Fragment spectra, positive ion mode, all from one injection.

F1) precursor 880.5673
71.074 (41)
86.097 (369) "C5H12N+"
98.984 (38)
104.107 (37)
125.000 (239)
184.073 (1000)
185.077 (41)
880.567 (29) "precursor"
Assignment: Best ion formula, uncertain: C46H84NNaO11P+. Likely class: Glycerophospholipids. This ion alone may not settle the call. (p = 0.77). tR 3.4 min.

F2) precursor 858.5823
60.081 (66) "C3H10N+"
71.074 (38)
86.097 (356) "C5H12N+"
98.985 (41) "H4O4P+"
104.107 (37)
125.000 (232) "C2H6O4P+"
184.073 (1000) "C5H15NO4P+"
185.077 (58)
Assignment: Best ion formula, uncertain: C46H85NO11P+. Likely class: Glycerophospholipids. (p = 0.80). tR 3.3 min.

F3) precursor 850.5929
60.081 (62) "C3H10N+"
71.074 (36)
86.097 (327) "C5H12N+"
98.984 (38)
104.107 (28)
125.000 (235) "C2H6O4P+"
184.073 (1000) "C5H15NO4P+"
185.077 (55)
Assignment: Tentatively the lipid PC 40:6;O (C48H84NO9P, [M+H]+). (p = 0.68). tR 3.4 min.

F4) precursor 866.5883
71.074 (37)
86.097 (329) "C5H12N+"
98.984 (35)
104.107 (33)
125.000 (226) "C2H6O4P+"
184.073 (1000) "C5H15NO4P+"
185.077 (47)
Assignment: Tentatively the lipid PC 40:6;O2 (C48H84NO10P, [M+H]+). (p = 0.70). tR 3.4 min.

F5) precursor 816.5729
60.081 (61) "C3H10N+"
71.074 (33)
86.097 (309) "C5H12N+"
98.985 (30)
104.107 (32)
125.000 (217) "C2H6O4P+"
184.073 (1000) "C5H15NO4P+"
185.077 (54)
Assignment: Best ion formula, uncertain: C44H83NO10P+. Likely class: Glycerophospholipids. (p = 0.81). tR 3.4 min.

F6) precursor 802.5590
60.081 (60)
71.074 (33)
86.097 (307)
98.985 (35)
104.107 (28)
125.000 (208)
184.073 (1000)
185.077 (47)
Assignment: Small ions: 86.097 C5H12N+, 60.081 C3H10N+. tR 3.3 min.

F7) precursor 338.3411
55.055 (341) "C4H7+"
57.071 (377) "C4H9+"
67.055 (132) "C5H7+"
69.071 (535) "C5H9+"
71.086 (176) "C5H11+"
81.070 (268) "C6H9+"
83.086 (447) "C6H11+"
95.086 (261) "C7H11+"
97.065 (113) "C6H9O+"
97.102 (342) "C7H13+"
109.101 (125) "C8H13+"
111.117 (118) "C8H15+"
121.101 (132) "C9H13+"
135.117 (136) "C10H15+"
149.132 (104) "C11H17+"
303.304 (209)
321.315 (289) "C22H41O+ (NH3 lost)"
338.341 (1000) "precursor"
Assignment: Ion C22H44NO+, likely [M+H]+ of C22H43NO; structure open. Likely class: Fatty Acyls. (p = 0.93). tR 3.4 min.

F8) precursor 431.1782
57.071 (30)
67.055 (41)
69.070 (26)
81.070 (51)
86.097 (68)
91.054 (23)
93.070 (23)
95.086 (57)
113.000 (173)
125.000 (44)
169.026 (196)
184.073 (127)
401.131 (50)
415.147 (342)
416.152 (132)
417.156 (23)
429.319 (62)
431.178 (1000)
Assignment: Small ions: 95.086 C7H11+, 93.070 C7H9+, 91.054 C7H7+, 86.097 C5H12N+, 81.070 C6H9+, 69.070 C5H9+, 67.055 C5H7+, 57.071 C4H9+. tR 3.4 min.

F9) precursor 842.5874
60.081 (62) "C3H10N+"
71.074 (43)
86.097 (371) "C5H12N+"
98.984 (39)
104.107 (36)
125.000 (222) "C2H6O4P+"
184.073 (1000) "C5H15NO4P+"
185.077 (64)
Assignment: Tentatively the lipid PC 38:4;O2 (C46H84NO10P, [M+H]+). (p = 0.69). tR 3.4 min.

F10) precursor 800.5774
60.081 (62) "C3H10N+"
71.074 (32)
86.097 (301) "C5H12N+"
98.984 (33)
104.107 (26)
125.000 (218) "C2H6O4P+"
184.073 (1000) "C5H15NO4P+"
185.077 (63)
Assignment: Best ion formula, uncertain: C44H83NO9P+. Likely class: Glycerophospholipids. (p = 0.88). tR 3.4 min.

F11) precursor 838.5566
60.081 (65) "C3H10N+"
71.074 (40)
86.097 (342) "C5H12N+"
98.984 (36)
104.107 (30)
125.000 (232)
184.073 (1000)
185.077 (42)
Assignment: Best ion formula, uncertain: C44H82NNaO10P+. Likely class: Glycerophospholipids. This ion alone may not settle the call. (p = 0.78). tR 3.3 min.

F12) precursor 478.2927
55.055 (215) "C4H7+"
57.071 (305) "C4H9+"
62.061 (264) "C2H8NO+"
67.055 (476) "C5H7+"
69.071 (365) "C5H9+"
71.074 (189)
79.055 (238) "C6H7+"
81.070 (622) "C6H9+"
86.097 (993) "C5H12N+"
95.086 (425) "C7H11+"
98.985 (217) "H4O4P+"
104.107 (211) "C5H14NO+"
125.000 (433) "C2H6O4P+"
163.015 (241) "C5H8O4P+"
184.073 (667) "C5H15NO4P+"
337.273 (1000) "C21H37O3+"
338.277 (262)
339.289 (558)
Assignment: Best ion formula, uncertain: C23H45NO7P+. Likely class: Glycerophospholipids. (p = 0.77). tR 3.3 min.

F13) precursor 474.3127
57.071 (323) "C4H9+"
67.055 (32)
81.070 (28)
86.097 (34)
91.055 (38)
95.086 (23)
147.117 (43) "C11H15+"
174.031 (189) "C6H9NO3P+"
184.073 (55)
250.062 (1000) "C12H13NO3P+"
251.066 (108)
306.125 (695) "C16H21NO3P+"
307.128 (128)
362.187 (841) "C20H29NO3P+"
363.191 (192)
418.250 (614) "C24H37NO3P+ (C4H8 lost)"
419.254 (167)
474.312 (178) "precursor"
Assignment: Best ion formula, uncertain: C28H45NO3P+. Likely class: Benzene and substituted derivatives. (p = 0.72). tR 3.3 min.
Candidates for C28H44NO3P [M+H]+, with the chance of each: CC(C)(C)c1ccc(OP(N)(=O)Oc2ccc(C(C)(C)C)cc2C(C)(C)C)c(C(C)(C)C)c1 (in silico) 18%; something else 82%

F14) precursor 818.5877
60.082 (62) "C3H10N+"
71.074 (34)
86.097 (313) "C5H12N+"
98.985 (36)
104.107 (35)
125.000 (227) "C2H6O4P+"
184.073 (1000) "C5H15NO4P+"
185.077 (62)
Assignment: Tentatively the lipid PC 36:2;O2 (C44H84NO10P, [M+H]+). (p = 0.68). tR 3.3 min.

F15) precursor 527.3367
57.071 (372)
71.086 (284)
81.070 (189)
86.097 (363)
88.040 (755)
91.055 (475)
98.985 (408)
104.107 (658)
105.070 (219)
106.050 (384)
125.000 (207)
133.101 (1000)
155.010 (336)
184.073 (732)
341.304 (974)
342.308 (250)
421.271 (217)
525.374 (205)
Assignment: Small ions: 133.101 C10H13+, 106.050 C3H8NO3+, 105.070 C8H9+, 104.107 C5H14NO+, 91.055 C7H7+, 88.040 C3H6NO2+, 86.097 C5H12N+, 81.070 C6H9+, 71.086 C5H11+, 57.071 C4H9+. Commonly read as 104.107 (choline), 91.055 (benzyl or tropylium), though other structures fit. tR 3.4 min.

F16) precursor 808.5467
60.081 (62) "C3H10N+"
71.074 (40)
86.097 (337) "C5H12N+"
98.984 (34)
104.107 (29)
125.000 (219) "C2H6O4P+"
184.073 (1000) "C5H15NO4P+"
185.077 (61)
Assignment: Best ion formula, uncertain: C45H79NO9P+. tR 3.4 min.

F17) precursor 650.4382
57.071 (32)
60.081 (69) "C3H10N+"
67.055 (36)
71.074 (30)
71.086 (22)
79.055 (29)
81.070 (34)
86.097 (316) "C5H12N+"
91.055 (33)
93.070 (20)
95.086 (31)
98.985 (31)
104.107 (30)
125.000 (210) "C2H6O4P+"
184.073 (1000) "C5H15NO4P+"
185.077 (50)
650.438 (28) "precursor"
Assignment: Tentatively the lipid PC 25:1;O (C33H65NO9P, [M]+). (p = 0.69). tR 3.4 min.

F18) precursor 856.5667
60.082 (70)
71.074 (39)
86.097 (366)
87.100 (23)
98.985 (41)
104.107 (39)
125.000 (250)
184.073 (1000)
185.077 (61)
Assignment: Small ions: 86.097 C5H12N+, 60.082 C3H10N+. tR 3.4 min.

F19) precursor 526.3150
57.071 (122) "C4H9+"
60.081 (139) "C3H10N+"
67.055 (76) "C5H7+"
71.086 (75) "C5H11+"
86.097 (518) "C5H12N+"
88.040 (183) "C3H6NO2+"
91.055 (115) "C7H7+"
98.985 (139) "H4O4P+"
104.107 (886) "C5H14NO+"
106.050 (97) "C3H8NO3+"
125.000 (289) "C2H6O4P+"
133.101 (198) "C10H13+"
155.010 (81) "C3H8O5P+"
184.073 (1000) "C5H15NO4P+"
185.077 (88)
341.304 (237)
385.273 (96) "C18H42O6P+"
524.371 (200)
Assignment: Probably LPS 18:0, C24H48NO9P, as [M+H]+. (p = 0.85). tR 3.3 min.

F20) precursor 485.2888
57.071 (130) "C4H9+"
62.061 (94)
71.086 (82) "C5H11+"
81.070 (67) "C6H9+"
85.029 (121) "C4H5O2+"
85.102 (46) "C6H13+"
86.097 (56)
91.055 (390) "C7H7+"
95.086 (65) "C7H11+"
98.984 (63)
105.070 (102) "C8H9+"
133.101 (1000) "C10H13+"
134.104 (83)
184.073 (151) "C9H12O4+•"
313.273 (110)
341.305 (51)
342.308 (293)
343.311 (76)
Assignment: Tentatively CCCc1ccc(C2OC(C(O)CO)C3OC(c4ccc(CCC)cc4)OC(CCC)C3O2)cc1 (C29H40O6, [M+H]+). (p = 0.58). tR 3.3 min.
Candidates for C29H40O6 [M+H]+, with the chance of each: CCCc1ccc(C2OC(C(O)CO)C3OC(c4ccc(CCC)cc4)OC(CCC)C3O2)cc1 58%; something else 42%

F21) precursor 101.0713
55.055 (40)
56.050 (78) "C3H6N+ (CH3NO lost)"
57.045 (50) "C2H5N2+ (C2H4O lost)"
57.071 (23)
58.029 (47) "C2H4NO+ (C2H5N lost)"
58.066 (52) "C3H8N+ (HNCO lost)"
59.061 (1000) "C2H7N2+ (C2H2O lost)"
60.045 (111) "C2H6NO+ (C2H3N lost)"
60.064 (27)
72.045 (30)
74.097 (24)
82.066 (39)
83.013 (23)
83.086 (29)
85.029 (52)
87.068 (138)
99.056 (121)
101.071 (84) "precursor"
Assignment: Ion C4H9N2O+, likely [M+H]+ of C4H8N2O; structure open. (p = 0.82). tR 3.4 min.

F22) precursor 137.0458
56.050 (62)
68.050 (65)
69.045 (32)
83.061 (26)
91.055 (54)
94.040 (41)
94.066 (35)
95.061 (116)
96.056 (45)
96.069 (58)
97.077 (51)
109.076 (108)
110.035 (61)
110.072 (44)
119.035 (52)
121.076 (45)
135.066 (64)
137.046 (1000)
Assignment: Ion C5H5N4O+, likely [M+H]+ of C5H4N4O; structure open. tR 3.4 min.

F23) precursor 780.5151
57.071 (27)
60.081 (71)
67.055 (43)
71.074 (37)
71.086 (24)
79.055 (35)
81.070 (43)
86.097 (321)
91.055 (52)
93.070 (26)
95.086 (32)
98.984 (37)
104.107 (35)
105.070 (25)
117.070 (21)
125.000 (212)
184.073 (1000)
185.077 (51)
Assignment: Small ions: 91.055 C7H7+, 86.097 C5H12N+, 60.081 C3H10N+. tR 3.4 min.

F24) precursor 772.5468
60.081 (64) "C3H10N+"
71.074 (29)
86.097 (313) "C5H12N+"
98.984 (30)
104.107 (30)
125.000 (214) "C2H6O4P+"
184.073 (1000) "C5H15NO4P+"
185.077 (40)
772.547 (22) "precursor"
Assignment: Probably PC 34:3;O, C42H78NO9P, as [M+H]+. (p = 0.87). tR 3.4 min.

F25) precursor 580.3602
57.071 (64) "C4H9+"
60.082 (73) "C3H10N+"
67.055 (41) "C5H7+"
69.070 (37)
71.074 (38)
71.086 (31)
81.070 (51) "C6H9+"
83.086 (27)
86.097 (341) "C5H12N+"
95.086 (51) "C7H11+"
98.985 (43) "H4O4P+"
104.107 (35)
125.000 (219) "C2H6O4P+"
184.073 (1000) "C5H15NO4P+"
185.077 (48)
439.347 (31)
578.521 (48)
580.360 (100) "precursor"
Assignment: Ion C28H55NO9P+, likely [M+H]+ of C28H54NO9P; structure open. Likely class: Glycerophospholipids. (p = 0.81). tR 3.4 min.

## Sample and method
Organism: Mus musculus
Mass spectrometer: Q Exactive
Extract: methanol-water (1:1)
Method: C8 column, positive mode, Q Exactive
Latitude and longitude as deposited: 35.19 N, 97.44 W
Material: heart slices
Title: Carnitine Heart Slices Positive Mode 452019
